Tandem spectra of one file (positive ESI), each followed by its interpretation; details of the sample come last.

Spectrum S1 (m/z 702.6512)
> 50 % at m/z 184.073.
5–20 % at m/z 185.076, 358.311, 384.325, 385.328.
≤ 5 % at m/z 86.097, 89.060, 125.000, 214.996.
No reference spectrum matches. Tentative formulas, best first: C42H89NO4P+, score 0.48. The spectrum may be mixed. Retention time: 9.5 min. Collision energy 30.

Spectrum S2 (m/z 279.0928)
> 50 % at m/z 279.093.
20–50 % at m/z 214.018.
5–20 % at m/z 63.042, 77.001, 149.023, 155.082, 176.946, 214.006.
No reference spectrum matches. No formula scored well. Retention time: 9.5 min. Collision energy 30.

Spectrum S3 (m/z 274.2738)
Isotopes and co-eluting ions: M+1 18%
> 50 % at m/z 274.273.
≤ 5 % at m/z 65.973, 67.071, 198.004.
Best ion formula, uncertain: C16H36NO2+. Retention time: 9.3 min. Collision energy 30.

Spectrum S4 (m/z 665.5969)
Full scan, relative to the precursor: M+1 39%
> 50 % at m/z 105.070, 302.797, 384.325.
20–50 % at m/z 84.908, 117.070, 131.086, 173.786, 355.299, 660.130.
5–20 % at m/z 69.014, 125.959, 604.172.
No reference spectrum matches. No formula scored well. Retention time: 9.4 min. Collision energy 30.

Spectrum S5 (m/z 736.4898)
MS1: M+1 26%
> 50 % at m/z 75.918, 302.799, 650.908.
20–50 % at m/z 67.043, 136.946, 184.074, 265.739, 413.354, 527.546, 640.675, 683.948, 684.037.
Best ion formula, uncertain: C41H71NO8P+. This scan alone may not settle the call. Some main peaks are unassigned, so the spectrum may be mixed. Retention time: 9.4 min. Collision energy 30.

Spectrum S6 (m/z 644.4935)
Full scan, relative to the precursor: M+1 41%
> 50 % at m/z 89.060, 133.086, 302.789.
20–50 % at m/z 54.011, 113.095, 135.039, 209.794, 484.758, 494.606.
Best ion formula, uncertain: C32H70NO11+. Some main peaks are unassigned, so the spectrum may be mixed. Retention time: 9.6 min. Collision energy 30.

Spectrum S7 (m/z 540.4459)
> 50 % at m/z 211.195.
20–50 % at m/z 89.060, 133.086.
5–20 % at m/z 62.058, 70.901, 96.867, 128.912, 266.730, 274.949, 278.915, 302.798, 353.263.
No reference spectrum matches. No formula scored well. Retention time: 9.4 min. Collision energy 30.

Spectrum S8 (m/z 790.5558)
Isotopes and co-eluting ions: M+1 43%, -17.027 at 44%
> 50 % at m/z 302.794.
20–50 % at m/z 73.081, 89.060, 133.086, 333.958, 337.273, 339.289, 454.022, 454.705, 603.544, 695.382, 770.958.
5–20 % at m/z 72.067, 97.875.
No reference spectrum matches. No formula scored well. Retention time: 9.6 min. Collision energy 30.

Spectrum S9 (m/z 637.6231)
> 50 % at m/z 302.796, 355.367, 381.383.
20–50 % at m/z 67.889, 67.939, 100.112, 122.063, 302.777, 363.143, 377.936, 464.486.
Best ion formula, uncertain: C40H81N2O3+. This spectrum alone may not be enough to confirm it. Some main peaks are unassigned, so the spectrum may be mixed. Retention time: 9.5 min. Collision energy 30.

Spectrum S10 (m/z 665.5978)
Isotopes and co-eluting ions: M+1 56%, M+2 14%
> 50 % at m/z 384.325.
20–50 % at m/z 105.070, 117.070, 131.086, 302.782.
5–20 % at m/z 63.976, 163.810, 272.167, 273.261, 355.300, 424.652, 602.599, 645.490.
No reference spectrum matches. No formula scored well. Retention time: 9.6 min. Collision energy 30.

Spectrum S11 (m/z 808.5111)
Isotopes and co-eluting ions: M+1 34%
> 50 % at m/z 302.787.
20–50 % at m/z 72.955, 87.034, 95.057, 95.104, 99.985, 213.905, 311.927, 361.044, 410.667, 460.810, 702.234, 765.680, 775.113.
Best ion formula, uncertain: C44H75NO10P+. This scan alone may not settle the call. Some main peaks are unassigned, so the spectrum may be mixed. Retention time: 9.5 min. Collision energy 30.

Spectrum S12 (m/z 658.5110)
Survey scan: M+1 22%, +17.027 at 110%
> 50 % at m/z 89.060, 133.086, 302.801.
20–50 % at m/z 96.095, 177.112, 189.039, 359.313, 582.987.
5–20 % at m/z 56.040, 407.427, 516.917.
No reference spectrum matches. No formula scored well. Retention time: 9.5 min. Collision energy 30.

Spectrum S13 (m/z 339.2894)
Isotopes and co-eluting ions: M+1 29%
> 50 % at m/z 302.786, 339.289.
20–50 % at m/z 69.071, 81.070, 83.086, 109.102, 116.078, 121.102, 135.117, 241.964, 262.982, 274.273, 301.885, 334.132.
The ion is C21H39O3+. This scan alone may not settle the call. Retention time: 9.6 min. Collision energy 30.

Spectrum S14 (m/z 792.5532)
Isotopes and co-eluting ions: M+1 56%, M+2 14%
> 50 % at m/z 184.073 [C5H15NO4P+].
5–20 % at m/z 210.774, 210.787, 302.787.
≤ 5 % at m/z 62.080, 75.991, 86.097, 98.000, 155.096, 279.075, 281.209, 395.012, 448.144, 782.607.
Best ion formula, uncertain: C45H79NO8P+. Likely class: Glycerophospholipids. Retention time: 9.6 min. Collision energy 30.

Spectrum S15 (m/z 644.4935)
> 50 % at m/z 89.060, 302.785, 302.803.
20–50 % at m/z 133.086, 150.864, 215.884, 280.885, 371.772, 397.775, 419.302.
Best ion formula, uncertain: C32H70NO11+. Some main peaks are unassigned, so the spectrum may be mixed. Retention time: 9.4 min. Collision energy 30.

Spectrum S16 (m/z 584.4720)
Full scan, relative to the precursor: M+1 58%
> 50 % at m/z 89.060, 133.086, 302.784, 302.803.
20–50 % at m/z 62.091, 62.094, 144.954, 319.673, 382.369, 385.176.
Best ion formula, uncertain: C30H66NO9+. Some main peaks are unassigned, so the spectrum may be mixed. Retention time: 9.4 min. Collision energy 30.

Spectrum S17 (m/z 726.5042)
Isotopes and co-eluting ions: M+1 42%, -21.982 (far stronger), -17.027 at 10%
> 50 % at m/z 146.982 [C2H5NaO4P+].
20–50 % at m/z 86.097 [C5H12N+], 302.785, 521.456, 543.438 [C33H60NaO4+ loss of C5H14NO4P].
5–20 % at m/z 114.853, 184.073, 287.814, 335.674, 381.385, 476.941, 606.643, 700.254, 702.262.
Probably PC 30:1, C38H74NO8P, as [M+Na]+. Retention time: 9.6 min. Collision energy 30.

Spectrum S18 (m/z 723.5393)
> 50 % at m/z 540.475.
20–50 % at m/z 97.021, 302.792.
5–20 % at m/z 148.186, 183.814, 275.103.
Best ion formula, uncertain: C39H77N2NaO6P+. This scan alone may not settle the call. The spectrum may be mixed. Retention time: 9.5 min. Collision energy 30.

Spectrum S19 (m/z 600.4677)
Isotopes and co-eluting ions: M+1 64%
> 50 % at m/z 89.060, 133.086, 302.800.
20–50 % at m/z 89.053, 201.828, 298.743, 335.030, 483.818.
[M+NH4]+ of C30H62O10; a weak lead is Polidocanol, CCCCCCCCCCCCOCCOCCOCCOCCOCCOCCOCCOCCOCCO or something close to it. Some main peaks are unassigned, so the spectrum may be mixed. Retention time: 9.6 min. Collision energy 30.

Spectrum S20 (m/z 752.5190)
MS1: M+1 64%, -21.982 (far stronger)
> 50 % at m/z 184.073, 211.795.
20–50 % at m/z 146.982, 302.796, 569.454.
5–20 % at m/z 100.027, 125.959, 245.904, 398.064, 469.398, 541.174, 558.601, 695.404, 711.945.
Best ion formula, uncertain: C40H76NNaO8P+. This scan alone may not settle the call. Some main peaks are unassigned, so the spectrum may be mixed. Retention time: 9.5 min. Collision energy 30.

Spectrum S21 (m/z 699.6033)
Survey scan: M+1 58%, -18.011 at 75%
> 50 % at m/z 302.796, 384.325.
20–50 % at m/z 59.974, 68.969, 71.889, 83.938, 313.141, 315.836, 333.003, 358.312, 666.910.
Likely inorganic or metal-containing ion. Retention time: 9.3 min. Collision energy 30.

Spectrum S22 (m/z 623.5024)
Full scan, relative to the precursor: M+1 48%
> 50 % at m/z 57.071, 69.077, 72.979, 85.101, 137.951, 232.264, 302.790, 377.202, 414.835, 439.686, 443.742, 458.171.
The ion is C41H67O4+. This scan alone may not settle the call. Some main peaks are unassigned, so the spectrum may be mixed. Retention time: 9.5 min. Collision energy 30.

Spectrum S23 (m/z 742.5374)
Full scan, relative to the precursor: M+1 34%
> 50 % at m/z 184.073 [C5H15NO4P+].
20–50 % at m/z 302.788.
5–20 % at m/z 108.044 [C6H6NO+], 127.128, 259.104, 297.103, 297.122, 557.743.
Best ion formula, uncertain: C41H77NO8P+. Retention time: 9.4 min. Collision energy 30.

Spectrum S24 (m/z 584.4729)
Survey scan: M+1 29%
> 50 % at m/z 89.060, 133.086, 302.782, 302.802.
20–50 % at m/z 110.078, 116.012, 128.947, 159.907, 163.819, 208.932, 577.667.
Best ion formula, uncertain: C30H66NO9+. Some main peaks are unassigned, so the spectrum may be mixed. Retention time: 9.5 min. Collision energy 30.

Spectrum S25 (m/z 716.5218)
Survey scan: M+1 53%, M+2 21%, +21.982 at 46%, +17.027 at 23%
> 50 % at m/z 184.073 [C5H15NO4P+].
20–50 % at m/z 302.787.
5–20 % at m/z 53.905, 61.069, 129.010, 152.974, 180.188, 183.974, 244.179, 453.226, 485.271, 502.492, 700.253, 702.155.
Best ion formula, uncertain: C39H75NO8P+. Likely class: Glycerophospholipids. Retention time: 9.4 min. Collision energy 30.

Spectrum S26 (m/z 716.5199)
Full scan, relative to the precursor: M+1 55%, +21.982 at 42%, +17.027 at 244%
> 50 % at m/z 184.073 [C5H15NO4P+].
20–50 % at m/z 89.060, 302.796.
5–20 % at m/z 62.085, 80.919, 93.885, 133.086, 143.160, 238.912, 317.264, 338.820, 411.970, 509.675, 555.558.
Best ion formula, uncertain: C39H75NO8P+. This scan alone may not settle the call. Retention time: 9.6 min. Collision energy 30.

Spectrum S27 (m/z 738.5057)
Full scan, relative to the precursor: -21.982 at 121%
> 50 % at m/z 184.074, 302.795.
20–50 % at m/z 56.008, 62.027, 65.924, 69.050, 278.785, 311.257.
Best ion formula, uncertain: C41H73NO8P+. Some main peaks are unassigned, so the spectrum may be mixed. Retention time: 9.6 min. Collision energy 30.

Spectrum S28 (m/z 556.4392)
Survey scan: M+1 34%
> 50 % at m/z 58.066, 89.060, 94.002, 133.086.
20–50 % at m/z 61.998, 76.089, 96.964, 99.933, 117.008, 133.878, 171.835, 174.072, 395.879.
Best ion formula, uncertain: C28H62NO9+. This scan alone may not settle the call. Some main peaks are unassigned, so the spectrum may be mixed. Retention time: 9.6 min. Collision energy 30.

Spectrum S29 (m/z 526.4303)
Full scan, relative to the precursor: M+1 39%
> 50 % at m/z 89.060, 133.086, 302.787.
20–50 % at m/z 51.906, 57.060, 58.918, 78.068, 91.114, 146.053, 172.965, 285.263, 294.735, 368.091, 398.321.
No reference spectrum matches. No formula scored well. Retention time: 9.5 min. Collision energy 30.

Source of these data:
MS platform: Thermo Q Exactive HF-X Orbitrap
Method: data-dependent MS2, positive mode
Run type: pooled QC
This injection: material: Hep3B Cells; chromatography: Reversed phase; Thermo Accucore C30 (150 x 2.1mm,2.6um)
Study: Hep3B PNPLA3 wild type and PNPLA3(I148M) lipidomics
